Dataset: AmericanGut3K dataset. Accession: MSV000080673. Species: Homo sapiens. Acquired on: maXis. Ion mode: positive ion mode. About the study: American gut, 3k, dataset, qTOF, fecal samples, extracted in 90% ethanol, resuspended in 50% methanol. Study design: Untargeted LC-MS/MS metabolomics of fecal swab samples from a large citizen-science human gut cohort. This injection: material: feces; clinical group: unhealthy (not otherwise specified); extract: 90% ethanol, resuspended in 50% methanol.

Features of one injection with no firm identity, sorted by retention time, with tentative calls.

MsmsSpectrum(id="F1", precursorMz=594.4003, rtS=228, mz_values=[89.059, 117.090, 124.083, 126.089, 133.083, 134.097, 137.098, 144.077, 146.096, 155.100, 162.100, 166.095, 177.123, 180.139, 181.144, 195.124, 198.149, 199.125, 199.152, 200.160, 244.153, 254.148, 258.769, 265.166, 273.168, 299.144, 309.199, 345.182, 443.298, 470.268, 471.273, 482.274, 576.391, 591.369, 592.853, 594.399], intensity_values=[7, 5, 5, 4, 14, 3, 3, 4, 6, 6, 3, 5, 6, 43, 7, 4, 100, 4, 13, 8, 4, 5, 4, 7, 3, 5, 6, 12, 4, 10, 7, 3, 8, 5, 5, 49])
Small ions: 146.096 C10H12N+, 89.059 C4H9O2+. No formula scored well. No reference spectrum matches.

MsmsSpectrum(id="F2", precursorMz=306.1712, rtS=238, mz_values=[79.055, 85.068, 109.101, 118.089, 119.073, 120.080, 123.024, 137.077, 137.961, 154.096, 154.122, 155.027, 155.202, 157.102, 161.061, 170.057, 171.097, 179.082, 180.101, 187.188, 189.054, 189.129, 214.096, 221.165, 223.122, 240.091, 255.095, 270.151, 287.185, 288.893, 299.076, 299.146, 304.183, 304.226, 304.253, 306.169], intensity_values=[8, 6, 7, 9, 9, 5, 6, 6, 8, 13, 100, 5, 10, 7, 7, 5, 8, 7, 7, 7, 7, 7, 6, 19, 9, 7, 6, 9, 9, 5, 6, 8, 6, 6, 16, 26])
Small ions: 120.080 C8H10N+, 109.101 C8H13+, 79.055 C6H7+. No formula scored well. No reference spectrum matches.

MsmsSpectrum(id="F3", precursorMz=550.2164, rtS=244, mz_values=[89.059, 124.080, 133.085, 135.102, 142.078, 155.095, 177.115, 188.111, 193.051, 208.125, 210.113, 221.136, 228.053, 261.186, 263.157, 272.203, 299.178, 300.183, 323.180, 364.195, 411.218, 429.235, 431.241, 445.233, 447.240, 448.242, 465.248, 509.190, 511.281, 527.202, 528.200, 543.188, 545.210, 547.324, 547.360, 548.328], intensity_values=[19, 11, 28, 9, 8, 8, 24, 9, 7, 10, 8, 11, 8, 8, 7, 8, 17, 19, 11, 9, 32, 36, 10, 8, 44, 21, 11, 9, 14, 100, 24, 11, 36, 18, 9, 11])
Small ions: 135.102 C6H15O3+, 89.059 C4H9O2+. Possible markers: 89.059 (polyethylene glycol unit). No formula scored well. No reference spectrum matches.

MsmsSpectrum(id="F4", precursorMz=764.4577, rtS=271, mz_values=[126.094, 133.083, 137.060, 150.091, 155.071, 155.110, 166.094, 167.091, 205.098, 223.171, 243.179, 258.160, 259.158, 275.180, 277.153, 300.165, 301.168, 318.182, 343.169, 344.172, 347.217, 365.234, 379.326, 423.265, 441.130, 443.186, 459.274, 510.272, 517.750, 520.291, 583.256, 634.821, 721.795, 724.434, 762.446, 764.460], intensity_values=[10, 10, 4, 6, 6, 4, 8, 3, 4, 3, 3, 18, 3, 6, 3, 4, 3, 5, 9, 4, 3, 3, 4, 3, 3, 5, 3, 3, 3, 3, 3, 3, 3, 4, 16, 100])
Small ions: 155.071 C8H11O3+, 137.060 C8H9O2+. No formula scored well. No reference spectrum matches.

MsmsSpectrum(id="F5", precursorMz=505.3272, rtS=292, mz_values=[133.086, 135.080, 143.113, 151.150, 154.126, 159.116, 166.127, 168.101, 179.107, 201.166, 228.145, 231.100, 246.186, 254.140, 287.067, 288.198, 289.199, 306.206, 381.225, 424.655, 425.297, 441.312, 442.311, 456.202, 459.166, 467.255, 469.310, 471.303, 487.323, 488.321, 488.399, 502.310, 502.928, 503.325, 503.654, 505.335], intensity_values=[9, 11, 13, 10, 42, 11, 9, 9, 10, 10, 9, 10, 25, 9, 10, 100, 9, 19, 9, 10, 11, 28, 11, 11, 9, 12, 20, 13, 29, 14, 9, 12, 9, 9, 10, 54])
Neutral losses: CH2O2 + H2O to 441.312. Small ions: 159.116 C12H15+, 135.080 C9H11O+. No formula scored well. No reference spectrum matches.

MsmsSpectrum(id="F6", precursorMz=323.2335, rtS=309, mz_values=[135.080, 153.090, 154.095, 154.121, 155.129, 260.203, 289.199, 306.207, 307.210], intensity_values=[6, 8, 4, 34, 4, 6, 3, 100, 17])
Tentative composition C18H31N2O3+. Another ion of the same compound would help confirm this. Estimated probability 0.80.
Peak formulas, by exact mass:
135.080: C9H11O+ (C9H20N2O2 lost)
153.090: C9H13O2+ (C9H18N2O lost)
154.121: C9H16NO+ (C9H15NO2 lost)
306.207: C18H28NO3+ (NH3 lost)

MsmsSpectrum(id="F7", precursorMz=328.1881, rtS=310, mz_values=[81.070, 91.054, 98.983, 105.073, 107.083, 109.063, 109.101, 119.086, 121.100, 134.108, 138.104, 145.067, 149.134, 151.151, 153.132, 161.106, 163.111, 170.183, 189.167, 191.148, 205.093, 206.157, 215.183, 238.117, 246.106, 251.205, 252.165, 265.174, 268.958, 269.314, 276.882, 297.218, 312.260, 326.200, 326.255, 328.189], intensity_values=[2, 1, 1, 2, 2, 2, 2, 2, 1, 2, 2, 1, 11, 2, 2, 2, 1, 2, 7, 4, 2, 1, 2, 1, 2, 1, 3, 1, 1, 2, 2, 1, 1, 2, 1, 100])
Ion formula C18H27NNaO3+; adduct and structure open. Another ion of the same compound would help confirm this.

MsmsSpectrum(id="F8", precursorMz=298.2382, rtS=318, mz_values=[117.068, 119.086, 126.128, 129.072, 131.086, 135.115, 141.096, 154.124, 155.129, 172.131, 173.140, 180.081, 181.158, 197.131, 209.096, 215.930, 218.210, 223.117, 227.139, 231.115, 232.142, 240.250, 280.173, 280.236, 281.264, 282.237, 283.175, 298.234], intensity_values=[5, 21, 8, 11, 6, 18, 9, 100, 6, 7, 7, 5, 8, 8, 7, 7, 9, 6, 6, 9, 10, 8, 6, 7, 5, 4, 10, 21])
Tentative composition C17H32NO3+.

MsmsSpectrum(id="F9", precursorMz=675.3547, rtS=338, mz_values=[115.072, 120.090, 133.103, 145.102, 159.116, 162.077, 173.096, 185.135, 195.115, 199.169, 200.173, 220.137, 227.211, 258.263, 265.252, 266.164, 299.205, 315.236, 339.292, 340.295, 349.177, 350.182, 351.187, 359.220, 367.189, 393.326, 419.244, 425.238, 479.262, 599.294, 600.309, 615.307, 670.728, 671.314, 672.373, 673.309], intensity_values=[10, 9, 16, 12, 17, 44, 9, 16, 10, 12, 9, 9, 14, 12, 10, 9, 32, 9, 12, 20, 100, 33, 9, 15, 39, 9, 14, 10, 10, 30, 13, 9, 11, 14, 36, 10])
Small ions: 159.116 C12H15+. No formula scored well. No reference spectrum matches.

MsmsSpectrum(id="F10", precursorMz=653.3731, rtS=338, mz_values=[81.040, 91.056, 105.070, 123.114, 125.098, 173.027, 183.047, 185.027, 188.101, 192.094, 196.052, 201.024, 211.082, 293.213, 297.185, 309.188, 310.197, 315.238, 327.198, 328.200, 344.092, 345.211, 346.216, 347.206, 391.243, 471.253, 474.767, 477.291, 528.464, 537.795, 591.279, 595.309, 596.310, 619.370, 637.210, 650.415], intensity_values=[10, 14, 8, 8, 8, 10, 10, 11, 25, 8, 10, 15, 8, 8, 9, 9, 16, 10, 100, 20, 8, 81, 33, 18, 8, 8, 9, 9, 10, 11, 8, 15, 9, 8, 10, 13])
Small ions: 105.070 C8H9+. No formula scored well. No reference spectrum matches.

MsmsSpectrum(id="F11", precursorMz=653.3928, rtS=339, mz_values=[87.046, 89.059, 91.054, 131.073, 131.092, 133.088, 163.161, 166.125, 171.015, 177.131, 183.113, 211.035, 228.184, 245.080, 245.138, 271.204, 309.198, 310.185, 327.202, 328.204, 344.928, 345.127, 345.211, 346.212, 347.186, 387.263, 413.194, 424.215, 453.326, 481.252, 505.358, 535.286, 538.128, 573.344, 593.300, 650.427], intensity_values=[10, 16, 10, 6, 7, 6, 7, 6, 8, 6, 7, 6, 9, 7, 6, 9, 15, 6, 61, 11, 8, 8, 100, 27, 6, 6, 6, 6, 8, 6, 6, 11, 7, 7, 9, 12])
The ion at 327.202 would be the monomer if this is a proton-bound dimer. Small ions: 91.054 C7H7+, 89.059 C4H9O2+. Possible markers: 89.059 (polyethylene glycol unit). No formula scored well. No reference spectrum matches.

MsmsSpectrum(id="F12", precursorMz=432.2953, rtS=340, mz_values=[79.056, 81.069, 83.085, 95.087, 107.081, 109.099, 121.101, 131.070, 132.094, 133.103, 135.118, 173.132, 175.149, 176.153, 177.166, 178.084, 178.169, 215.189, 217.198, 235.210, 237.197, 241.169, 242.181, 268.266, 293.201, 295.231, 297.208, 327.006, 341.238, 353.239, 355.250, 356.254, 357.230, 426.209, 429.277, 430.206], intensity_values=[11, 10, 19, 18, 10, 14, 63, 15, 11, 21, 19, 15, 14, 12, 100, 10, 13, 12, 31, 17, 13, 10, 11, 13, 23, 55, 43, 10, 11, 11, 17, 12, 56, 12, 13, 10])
Tentative composition C22H42NO7+.

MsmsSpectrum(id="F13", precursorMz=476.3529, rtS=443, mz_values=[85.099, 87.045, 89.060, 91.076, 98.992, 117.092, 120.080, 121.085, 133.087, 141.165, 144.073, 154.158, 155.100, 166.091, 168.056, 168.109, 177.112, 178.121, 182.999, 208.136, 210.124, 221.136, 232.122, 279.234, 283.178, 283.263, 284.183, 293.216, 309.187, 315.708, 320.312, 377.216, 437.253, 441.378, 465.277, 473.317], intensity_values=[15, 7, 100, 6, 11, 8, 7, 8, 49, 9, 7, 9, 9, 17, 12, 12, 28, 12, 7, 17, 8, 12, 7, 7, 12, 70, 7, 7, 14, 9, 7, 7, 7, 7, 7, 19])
Small ions: 154.158 C10H20N+, 121.085 C5H13O3+, 89.060 C4H9O2+. Possible markers: 89.060 (polyethylene glycol unit). No formula scored well. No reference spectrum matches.

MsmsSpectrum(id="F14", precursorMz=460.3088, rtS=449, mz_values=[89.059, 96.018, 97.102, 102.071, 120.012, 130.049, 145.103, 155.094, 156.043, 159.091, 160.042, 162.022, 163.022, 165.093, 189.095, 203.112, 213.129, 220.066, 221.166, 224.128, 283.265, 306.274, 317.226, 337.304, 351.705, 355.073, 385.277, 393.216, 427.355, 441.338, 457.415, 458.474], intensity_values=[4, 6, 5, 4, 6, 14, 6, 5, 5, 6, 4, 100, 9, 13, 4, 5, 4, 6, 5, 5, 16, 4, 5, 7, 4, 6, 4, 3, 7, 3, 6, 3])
Small ions: 159.091 C10H11N2+, 130.049 C5H8NO3+, 97.102 C7H13+. No formula scored well. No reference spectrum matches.

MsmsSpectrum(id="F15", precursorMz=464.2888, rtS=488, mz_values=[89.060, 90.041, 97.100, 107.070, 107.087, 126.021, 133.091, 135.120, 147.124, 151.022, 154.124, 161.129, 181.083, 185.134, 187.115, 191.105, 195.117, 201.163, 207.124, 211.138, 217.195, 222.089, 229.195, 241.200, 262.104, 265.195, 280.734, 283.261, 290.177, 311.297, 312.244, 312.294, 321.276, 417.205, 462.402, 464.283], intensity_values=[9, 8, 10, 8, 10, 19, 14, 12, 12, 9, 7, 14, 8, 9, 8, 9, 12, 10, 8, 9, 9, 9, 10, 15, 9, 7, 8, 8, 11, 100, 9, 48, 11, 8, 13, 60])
Small ions: 147.124 C5H15N4O+, 107.070 C4H11O3+, 97.100 C7H13+, 89.060 C4H9O2+. No formula scored well. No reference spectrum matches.
